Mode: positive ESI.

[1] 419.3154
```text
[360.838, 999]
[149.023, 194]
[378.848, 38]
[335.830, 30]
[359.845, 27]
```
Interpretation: C26H43O4+; most likely C26H42O4 as [M+H]+. No structure assigned. Much of the strong signal is not assigned to this ion. tR 89.3 min.

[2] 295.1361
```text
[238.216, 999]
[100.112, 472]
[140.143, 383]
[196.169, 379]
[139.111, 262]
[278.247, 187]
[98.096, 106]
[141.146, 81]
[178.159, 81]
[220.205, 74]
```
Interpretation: Small ions: 100.112 C6H14N+, 98.096 C6H12N+. tR 90.0 min.

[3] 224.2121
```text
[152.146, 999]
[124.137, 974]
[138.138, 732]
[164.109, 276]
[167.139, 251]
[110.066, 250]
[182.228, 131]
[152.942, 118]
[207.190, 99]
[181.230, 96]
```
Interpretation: The ion is C13H26N3+. This scan alone may not settle the call. Much of the strong signal is not assigned to this ion. tR 89.2 min.

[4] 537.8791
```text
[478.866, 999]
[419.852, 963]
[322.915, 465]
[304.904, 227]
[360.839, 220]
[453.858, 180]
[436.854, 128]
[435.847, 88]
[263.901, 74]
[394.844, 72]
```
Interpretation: Likely inorganic or metal-containing ion. Confidence 0.80. tR 89.1 min.

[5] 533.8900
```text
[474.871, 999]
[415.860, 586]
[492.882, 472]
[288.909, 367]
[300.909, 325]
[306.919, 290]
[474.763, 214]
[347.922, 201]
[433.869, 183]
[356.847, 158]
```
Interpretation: Likely inorganic or metal-containing ion. Confidence 0.80. tR 89.1 min.

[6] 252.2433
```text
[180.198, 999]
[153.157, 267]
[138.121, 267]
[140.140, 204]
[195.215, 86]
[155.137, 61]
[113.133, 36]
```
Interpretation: The ion is C15H30N3+. This scan alone may not settle the call. Much of the strong signal is not assigned to this ion. tR 89.2 min.

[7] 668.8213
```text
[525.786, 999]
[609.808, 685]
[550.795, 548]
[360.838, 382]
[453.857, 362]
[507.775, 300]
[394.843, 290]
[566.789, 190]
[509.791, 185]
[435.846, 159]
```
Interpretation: Likely inorganic or metal-containing ion. Confidence 0.80. tR 89.5 min.

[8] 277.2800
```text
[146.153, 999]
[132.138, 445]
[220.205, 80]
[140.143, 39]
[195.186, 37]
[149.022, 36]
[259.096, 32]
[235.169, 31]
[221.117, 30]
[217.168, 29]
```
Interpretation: Unassigned. tR 89.5 min.

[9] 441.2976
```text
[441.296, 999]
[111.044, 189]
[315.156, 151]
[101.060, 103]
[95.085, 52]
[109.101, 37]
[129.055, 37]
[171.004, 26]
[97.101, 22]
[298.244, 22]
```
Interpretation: [M+Na]+ of C26H42O4; a weak lead is Diisononyl phthalate, CC(C)CCCCCCOC(=O)c1ccccc1C(=O)OCCCCCCC(C)C or something close to it. Confidence 0.64. tR 89.8 min.
Candidates for C26H42O4 [M+Na]+, with the chance of each: Diisononyl phthalate, CC(C)CCCCCCOC(=O)c1ccccc1C(=O)OCCCCCCC(C)C, p=0.32; none of these, p=0.68
Peak assignments: 441.296 precursor; 315.156 C17H24NaO4+; 129.055 C6H9O3+; 111.044 C6H7O2+; 109.101 C8H13+; 101.060 C5H9O2+; 97.101 C7H13+; 95.085 C7H11+

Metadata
Sample origin: Homo sapiens
Mass spectrometer: LTQ Orbitrap Velos
This injection: treatment: icMERS-CoV infection; method: lipidomics, positive mode, LTQ Orbitrap Velos, HSS T3 column; time: 0 h; material: primary human airway epithelial cells; extract: MPLEx chloroform/methanol, organic phase
Title: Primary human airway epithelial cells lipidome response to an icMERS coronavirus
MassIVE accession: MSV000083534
